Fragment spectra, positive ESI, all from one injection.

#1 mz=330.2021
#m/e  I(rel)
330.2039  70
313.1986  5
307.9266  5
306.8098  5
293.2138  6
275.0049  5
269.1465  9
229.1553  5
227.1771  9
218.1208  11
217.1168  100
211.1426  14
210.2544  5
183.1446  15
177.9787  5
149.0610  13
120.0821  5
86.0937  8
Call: Ion C15H28N3O5+, likely [M+H]+ of C15H27N3O5; structure open. Retention 1.0 min.
Peak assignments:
- 211.1426 C11H19N2O2+
- 217.1168 C9H17N2O4+
- 229.1553 C11H21N2O3+
- 330.2039 C15H28N3O5+ precursor
Possible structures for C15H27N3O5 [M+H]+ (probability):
- 0.32 Ile-Pro-Thr, CCC(C)C(N)C(=O)N1CCCC1C(=O)NC(C(=O)O)C(C)O
- 0.13 Leu-Pro-Thr, CC(C)CC(N)C(=O)N1CCCC1C(=O)NC(C(=O)O)C(C)O
- 0.04 CCC(C)C(N)C(=O)N1CCCC1C(=O)NC(CO)C(=O)OC (in silico)
- 0.51 none of these

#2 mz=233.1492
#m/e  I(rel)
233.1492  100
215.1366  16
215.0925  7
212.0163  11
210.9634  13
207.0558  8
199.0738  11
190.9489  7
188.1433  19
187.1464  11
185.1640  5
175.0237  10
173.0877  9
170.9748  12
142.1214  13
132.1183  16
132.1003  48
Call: Ion C10H21N2O4+, likely [M+H]+ of C10H20N2O4; structure open. Retention 1.3 min.

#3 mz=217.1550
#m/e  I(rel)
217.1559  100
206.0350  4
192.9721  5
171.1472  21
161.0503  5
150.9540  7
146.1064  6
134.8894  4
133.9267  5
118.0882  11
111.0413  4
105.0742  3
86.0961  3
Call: Tentative composition C10H21N2O3+. This spectrum alone may not be enough to confirm it. Retention 2.1 min.

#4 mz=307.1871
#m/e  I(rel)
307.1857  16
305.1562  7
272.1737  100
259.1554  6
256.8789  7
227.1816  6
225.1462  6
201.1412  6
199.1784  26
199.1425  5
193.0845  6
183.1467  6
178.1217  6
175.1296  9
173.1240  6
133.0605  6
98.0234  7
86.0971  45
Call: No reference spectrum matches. Tentative formulas, best first: C13H27N2O6+ 0.11. Fragments with one fitting formula: 98.0234 C4H4NO2+, 86.0971 C5H12N+. Retention 2.1 min.

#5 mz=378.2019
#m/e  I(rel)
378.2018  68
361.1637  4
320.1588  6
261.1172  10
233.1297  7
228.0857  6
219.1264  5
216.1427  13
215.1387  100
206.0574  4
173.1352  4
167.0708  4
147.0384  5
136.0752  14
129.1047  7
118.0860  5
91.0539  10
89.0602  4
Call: Ion C19H28N3O5+, likely [M+H]+ of C19H27N3O5; structure open. Retention 2.2 min.
Peak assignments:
- 91.0539 C7H7+
- 118.0860 C5H12NO2+
- 136.0752 C8H10NO+
- 167.0708 C9H11O3+
- 215.1387 C10H19N2O3+
- 228.0857 C10H14NO5+
- 233.1297 C13H17N2O2+
- 320.1588 C16H22N3O4+ (C3H6O lost)
- 378.2018 C19H28N3O5+ precursor
Possible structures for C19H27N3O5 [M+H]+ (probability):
- 0.39 Tyr-Pro-Val, CC(C)C(NC(=O)C1CCCN1C(=O)C(N)Cc1ccc(O)cc1)C(=O)O
- 0.03 CC(C)C(NC(=O)C1CCCN1C(=O)C(N)Cc1ccccc1O)C(=O)O (in silico)
- 0.03 CCCC(NC(=O)C1CCCN1C(=O)C(N)Cc1ccc(O)cc1)C(=O)O (in silico)
- 0.55 none of these

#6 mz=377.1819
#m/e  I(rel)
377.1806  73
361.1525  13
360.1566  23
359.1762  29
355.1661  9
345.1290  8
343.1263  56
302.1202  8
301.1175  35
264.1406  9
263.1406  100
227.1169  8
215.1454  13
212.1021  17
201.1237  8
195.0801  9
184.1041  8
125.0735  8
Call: Ion C18H25N4O5+, likely [M+H]+ of C18H24N4O5; structure open. Retention 2.3 min.
Peak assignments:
- 195.0801 C14H11O+
- 201.1237 C9H17N2O3+
- 212.1021 C9H14N3O3+
- 227.1169 C14H15N2O+
- 263.1406 C17H17N3+•
- 301.1175 C16H17N2O4+ (C2H8N2O lost)
- 360.1566 C18H22N3O5+ (NH3 lost)
- 361.1525 C17H21N4O5+ (CH4 lost)
- 377.1806 C18H25N4O5+ precursor
Possible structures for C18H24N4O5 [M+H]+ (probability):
- 0.14 Asn-Pro-Phe, NC(=O)CC(N)C(=O)N1CCCC1C(=O)NC(Cc1ccccc1)C(=O)O
- 0.86 none of these

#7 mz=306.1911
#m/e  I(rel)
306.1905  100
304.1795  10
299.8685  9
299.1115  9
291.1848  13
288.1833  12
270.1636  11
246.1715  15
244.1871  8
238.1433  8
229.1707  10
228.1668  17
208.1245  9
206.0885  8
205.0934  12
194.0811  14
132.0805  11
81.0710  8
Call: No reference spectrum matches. No confident formula. Retention 2.3 min.

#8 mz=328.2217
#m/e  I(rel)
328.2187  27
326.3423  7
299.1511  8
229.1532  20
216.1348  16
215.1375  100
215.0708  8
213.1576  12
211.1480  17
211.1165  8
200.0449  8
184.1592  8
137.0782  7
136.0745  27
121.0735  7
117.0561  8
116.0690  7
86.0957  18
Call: Ion C16H30N3O4+, likely [M+H]+ of C16H29N3O4; structure open. This scan alone may not settle the call. Retention 2.3 min.
Peak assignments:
- 86.0957 C5H12N+
- 136.0745 C8H10NO+
- 215.1375 C10H19N2O3+
- 216.1348 C9H18N3O3+
- 229.1532 C11H21N2O3+ (C5H9NO lost)
Possible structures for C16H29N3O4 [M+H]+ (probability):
- 0.31 Ile-Pro-Val, CCC(C)C(N)C(=O)N1CCCC1C(=O)NC(C(=O)O)C(C)C
- 0.06 Leu-Pro-Val, CC(C)CC(N)C(=O)N1CCCC1C(=O)NC(C(=O)O)C(C)C
- 0.63 none of these
